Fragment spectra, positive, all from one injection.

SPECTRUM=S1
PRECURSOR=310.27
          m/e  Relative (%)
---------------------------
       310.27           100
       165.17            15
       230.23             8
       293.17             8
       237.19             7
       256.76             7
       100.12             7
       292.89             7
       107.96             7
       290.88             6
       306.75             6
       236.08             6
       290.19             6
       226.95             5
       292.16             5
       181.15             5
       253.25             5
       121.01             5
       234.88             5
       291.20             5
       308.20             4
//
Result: Best ion formula, uncertain: C19H36NO2+. This spectrum alone may not be enough to confirm it. RT = 8.0 min

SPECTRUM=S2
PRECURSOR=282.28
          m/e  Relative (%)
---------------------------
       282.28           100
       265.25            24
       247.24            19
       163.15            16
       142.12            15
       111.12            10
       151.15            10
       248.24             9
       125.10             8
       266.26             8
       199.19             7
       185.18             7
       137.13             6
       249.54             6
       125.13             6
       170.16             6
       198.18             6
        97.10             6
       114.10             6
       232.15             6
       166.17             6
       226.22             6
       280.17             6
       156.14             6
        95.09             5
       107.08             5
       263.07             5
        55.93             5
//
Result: Composition C18H36NO+; not identified further. A better scan would help confirm this. RT = 8.5 min

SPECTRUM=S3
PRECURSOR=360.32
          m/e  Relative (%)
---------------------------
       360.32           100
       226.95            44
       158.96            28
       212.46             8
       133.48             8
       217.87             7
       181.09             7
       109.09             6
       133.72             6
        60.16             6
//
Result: Best ion formula, uncertain: C22H43NNaO+. This ion alone may not settle the call. RT = 10.5 min

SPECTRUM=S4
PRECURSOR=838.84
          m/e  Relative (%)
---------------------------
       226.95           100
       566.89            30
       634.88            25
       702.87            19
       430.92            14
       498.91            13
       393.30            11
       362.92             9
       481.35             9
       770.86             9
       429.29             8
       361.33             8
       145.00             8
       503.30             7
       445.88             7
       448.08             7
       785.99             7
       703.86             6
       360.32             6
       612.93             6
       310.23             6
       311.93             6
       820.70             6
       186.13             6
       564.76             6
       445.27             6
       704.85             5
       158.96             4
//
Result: Probably not a sample metabolite as such: salt cluster ion, C12H8O20F6Na11+. A better scan would help confirm this. Confidence 0.71. RT = 10.5 min

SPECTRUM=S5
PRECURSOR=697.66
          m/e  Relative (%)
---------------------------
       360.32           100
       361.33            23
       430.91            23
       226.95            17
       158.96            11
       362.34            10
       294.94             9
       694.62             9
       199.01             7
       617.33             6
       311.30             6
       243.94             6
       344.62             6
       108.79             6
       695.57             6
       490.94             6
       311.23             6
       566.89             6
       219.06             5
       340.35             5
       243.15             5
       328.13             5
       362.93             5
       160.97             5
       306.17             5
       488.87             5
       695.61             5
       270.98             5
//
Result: Composition C44H86N2NaO2+; not identified further. A better scan would help confirm this. Confidence 0.96. RT = 10.5 min

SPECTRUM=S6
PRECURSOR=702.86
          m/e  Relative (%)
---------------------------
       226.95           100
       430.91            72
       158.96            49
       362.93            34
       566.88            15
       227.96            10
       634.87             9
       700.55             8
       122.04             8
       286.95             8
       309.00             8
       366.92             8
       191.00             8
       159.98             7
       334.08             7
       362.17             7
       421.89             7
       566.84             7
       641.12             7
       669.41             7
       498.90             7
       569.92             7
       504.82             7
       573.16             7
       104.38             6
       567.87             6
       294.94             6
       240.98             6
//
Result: Probably not a sample metabolite as such: salt cluster ion, C10H6O16F6Na9+. A better scan would help confirm this. Confidence 0.89. RT = 10.7 min

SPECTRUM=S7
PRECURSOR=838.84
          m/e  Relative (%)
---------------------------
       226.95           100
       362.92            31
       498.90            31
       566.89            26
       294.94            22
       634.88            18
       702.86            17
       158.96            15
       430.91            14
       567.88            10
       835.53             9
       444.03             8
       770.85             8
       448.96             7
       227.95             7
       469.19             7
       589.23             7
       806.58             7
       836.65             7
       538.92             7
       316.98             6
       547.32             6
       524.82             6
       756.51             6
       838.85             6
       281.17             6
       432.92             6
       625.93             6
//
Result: Probably not a sample metabolite as such: salt cluster ion, C12H8O20F6Na11+. A better scan would help confirm this. Confidence 0.72. RT = 11.0 min

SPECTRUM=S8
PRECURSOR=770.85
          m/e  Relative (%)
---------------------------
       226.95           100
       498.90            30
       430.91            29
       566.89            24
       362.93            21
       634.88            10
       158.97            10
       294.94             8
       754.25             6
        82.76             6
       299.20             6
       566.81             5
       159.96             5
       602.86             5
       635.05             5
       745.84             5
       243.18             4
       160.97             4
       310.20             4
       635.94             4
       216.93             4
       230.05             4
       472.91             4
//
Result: Probably not a sample metabolite as such: salt cluster ion, C11H7O18F6Na10+. A better scan would help confirm this. Confidence 0.88. RT = 11.2 min

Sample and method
Instrument: maXis
Preparation in this study: Compounds in DMSO at 10 mM, pooled from plate wells, analysed by LC-MS/MS on a maXis qTOF.
Study design: A reference library of FDA-approved and NIH clinical collection drugs dissolved in DMSO was analysed by LC-MS/MS to build spectral library entries. Each run holds pooled compounds from plate wells, so there is no biological comparison.
Sample: run type: standard; material: pooled drug library compounds in DMSO; extract: DMSO; source collection: NIH clinical collection plate
Data set: FDA(Selleckchemicals) NIHcollectionIandII
Accession: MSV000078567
